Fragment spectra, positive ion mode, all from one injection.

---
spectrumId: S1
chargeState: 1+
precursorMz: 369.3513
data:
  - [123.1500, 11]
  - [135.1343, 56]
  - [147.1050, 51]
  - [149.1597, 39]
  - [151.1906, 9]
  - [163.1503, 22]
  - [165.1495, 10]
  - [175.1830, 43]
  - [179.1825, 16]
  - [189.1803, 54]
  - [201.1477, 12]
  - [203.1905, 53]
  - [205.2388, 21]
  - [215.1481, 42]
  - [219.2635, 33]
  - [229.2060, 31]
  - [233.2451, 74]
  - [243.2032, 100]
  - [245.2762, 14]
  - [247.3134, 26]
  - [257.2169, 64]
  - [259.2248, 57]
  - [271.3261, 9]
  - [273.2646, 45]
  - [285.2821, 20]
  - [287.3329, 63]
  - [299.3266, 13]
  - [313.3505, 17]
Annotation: Composition C27H45+; not identified further. A better scan would help confirm this. Some main peaks are unassigned, so the spectrum may be mixed. RT 1706 s.

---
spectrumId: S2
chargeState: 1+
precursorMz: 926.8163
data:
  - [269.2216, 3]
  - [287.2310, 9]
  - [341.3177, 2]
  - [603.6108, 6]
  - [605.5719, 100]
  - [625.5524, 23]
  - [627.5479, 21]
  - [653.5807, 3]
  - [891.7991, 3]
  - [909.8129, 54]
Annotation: Ion formula probably C59H108NO6+. RT 1690 s.

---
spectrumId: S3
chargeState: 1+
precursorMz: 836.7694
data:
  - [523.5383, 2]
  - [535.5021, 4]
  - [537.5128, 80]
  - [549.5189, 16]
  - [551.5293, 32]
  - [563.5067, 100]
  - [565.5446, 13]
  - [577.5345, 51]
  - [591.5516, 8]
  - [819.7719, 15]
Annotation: Composition C52H102NO6+; not identified further. RT 1684 s.

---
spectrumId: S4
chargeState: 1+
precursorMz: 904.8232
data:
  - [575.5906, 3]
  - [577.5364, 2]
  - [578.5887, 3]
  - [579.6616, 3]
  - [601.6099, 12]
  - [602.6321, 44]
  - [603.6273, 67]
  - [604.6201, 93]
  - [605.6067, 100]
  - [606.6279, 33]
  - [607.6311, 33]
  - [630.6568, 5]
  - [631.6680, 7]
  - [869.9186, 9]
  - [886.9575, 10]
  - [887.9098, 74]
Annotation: Composition C57H108NO6+; not identified further. What was isolated is the M+2 isotope of that ion. RT 1702 s.

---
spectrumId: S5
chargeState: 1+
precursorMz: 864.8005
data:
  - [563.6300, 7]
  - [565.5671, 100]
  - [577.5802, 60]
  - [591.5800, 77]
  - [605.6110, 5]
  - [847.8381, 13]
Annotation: Ion formula probably C54H106NO6+. A better scan would help confirm this. RT 1706 s.

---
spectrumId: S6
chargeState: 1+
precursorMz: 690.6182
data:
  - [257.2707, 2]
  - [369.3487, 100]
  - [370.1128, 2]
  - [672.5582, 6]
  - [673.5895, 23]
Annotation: Ion formula probably C47H80NO2+. RT 1695 s.

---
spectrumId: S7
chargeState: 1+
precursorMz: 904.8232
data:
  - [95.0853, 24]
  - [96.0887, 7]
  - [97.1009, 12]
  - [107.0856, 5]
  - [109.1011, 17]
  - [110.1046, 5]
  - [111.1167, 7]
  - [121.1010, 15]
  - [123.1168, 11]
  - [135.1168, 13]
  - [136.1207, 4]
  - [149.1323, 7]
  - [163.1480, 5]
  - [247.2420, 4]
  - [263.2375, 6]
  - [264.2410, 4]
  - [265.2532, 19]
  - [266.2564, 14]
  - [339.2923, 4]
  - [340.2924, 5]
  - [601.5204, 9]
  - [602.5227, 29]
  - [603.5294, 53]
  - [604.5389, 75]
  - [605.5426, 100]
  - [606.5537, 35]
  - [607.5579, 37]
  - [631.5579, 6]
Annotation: Composition C57H108NO6+; not identified further. What was isolated is the M+2 isotope of that ion. RT 1702 s.

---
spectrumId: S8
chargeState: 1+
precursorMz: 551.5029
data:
  - [95.0855, 55, "C7H11+"]
  - [97.1011, 17, "C7H13+"]
  - [99.0808, 1]
  - [109.1013, 40, "C8H13+"]
  - [111.1170, 5, "C8H15+"]
  - [123.1170, 23, "C9H15+"]
  - [125.1327, 3, "C9H17+"]
  - [137.1328, 11, "C10H17+"]
  - [151.1487, 5, "C11H19+"]
  - [165.1643, 3, "C12H21+"]
  - [179.1794, 1]
  - [221.2267, 7, "C16H29+"]
  - [239.2376, 28, "C16H31O+"]
  - [413.3242, 2]
  - [439.2042, 1]
  - [495.2669, 2]
  - [551.5048, 100, "C35H67O4+ (precursor)"]
Annotation: Composition C35H67O4+; not identified further. Estimated probability 1.00. RT 1704 s.

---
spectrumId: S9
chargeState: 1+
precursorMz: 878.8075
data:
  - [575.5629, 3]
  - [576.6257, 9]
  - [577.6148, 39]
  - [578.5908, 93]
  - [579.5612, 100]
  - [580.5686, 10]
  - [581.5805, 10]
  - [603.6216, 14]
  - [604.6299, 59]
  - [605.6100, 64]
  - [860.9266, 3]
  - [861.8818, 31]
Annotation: Ion formula probably C55H106NO6+. What was isolated is the M+2 isotope of that ion. Estimated probability 0.55. RT 1700 s.

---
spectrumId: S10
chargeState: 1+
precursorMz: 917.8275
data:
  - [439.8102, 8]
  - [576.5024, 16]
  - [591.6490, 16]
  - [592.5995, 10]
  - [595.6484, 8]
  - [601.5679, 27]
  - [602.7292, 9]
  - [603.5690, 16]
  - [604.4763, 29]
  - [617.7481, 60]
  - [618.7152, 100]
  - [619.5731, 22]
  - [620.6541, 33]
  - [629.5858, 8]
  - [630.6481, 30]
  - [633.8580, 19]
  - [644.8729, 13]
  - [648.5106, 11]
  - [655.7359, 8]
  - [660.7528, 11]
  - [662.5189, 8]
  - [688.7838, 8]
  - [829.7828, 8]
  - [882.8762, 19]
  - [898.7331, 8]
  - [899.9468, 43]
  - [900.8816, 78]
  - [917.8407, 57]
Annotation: Ion formula probably C57H109N2O6+. Another ion of the same compound would help confirm this. RT 1703 s.

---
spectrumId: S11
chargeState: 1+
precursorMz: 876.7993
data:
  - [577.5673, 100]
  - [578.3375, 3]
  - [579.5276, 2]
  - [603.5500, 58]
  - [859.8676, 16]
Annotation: Composition C55H106NO6+; not identified further. A better scan would help confirm this. RT 1688 s.

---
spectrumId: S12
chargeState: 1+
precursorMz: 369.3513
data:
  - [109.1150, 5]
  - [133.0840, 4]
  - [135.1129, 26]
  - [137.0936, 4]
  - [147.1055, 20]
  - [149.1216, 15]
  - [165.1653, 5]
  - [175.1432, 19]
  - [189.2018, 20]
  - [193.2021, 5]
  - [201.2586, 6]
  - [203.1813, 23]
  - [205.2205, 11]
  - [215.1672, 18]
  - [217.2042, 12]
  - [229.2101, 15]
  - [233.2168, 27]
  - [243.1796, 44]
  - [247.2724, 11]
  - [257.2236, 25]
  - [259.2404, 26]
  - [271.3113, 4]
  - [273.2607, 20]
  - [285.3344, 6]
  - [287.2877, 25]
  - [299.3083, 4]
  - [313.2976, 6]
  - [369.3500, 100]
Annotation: Ion formula probably C27H45+. A better scan would help confirm this. Some main peaks are unassigned, so the spectrum may be mixed. RT 1696 s.

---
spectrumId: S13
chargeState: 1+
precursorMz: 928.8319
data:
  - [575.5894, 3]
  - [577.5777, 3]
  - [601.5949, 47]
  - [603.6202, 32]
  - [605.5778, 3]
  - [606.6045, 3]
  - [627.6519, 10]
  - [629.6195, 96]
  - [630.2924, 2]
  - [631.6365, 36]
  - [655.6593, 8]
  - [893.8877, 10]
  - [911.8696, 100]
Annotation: Ion formula probably C59H110NO6+. RT 1700 s.

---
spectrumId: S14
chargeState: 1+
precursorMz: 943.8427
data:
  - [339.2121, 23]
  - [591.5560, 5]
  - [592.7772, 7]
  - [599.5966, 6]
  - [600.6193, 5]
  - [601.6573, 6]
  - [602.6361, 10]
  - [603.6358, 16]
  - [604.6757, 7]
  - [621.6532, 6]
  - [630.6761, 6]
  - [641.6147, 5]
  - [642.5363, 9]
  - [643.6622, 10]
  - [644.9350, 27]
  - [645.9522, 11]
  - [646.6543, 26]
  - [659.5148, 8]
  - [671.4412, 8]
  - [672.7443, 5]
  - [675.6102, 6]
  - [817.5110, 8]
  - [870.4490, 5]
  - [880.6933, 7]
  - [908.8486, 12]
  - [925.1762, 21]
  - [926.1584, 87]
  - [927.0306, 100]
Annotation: Ion formula probably C59H111N2O6+. Another ion of the same compound would help confirm this. RT 1700 s.

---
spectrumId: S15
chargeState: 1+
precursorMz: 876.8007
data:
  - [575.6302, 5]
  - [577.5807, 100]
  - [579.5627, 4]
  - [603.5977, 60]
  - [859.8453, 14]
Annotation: Composition C55H106NO6+; not identified further. A better scan would help confirm this. Estimated probability 0.96. RT 1698 s.

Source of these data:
Acquired on: LTQ Velos ETD
Sample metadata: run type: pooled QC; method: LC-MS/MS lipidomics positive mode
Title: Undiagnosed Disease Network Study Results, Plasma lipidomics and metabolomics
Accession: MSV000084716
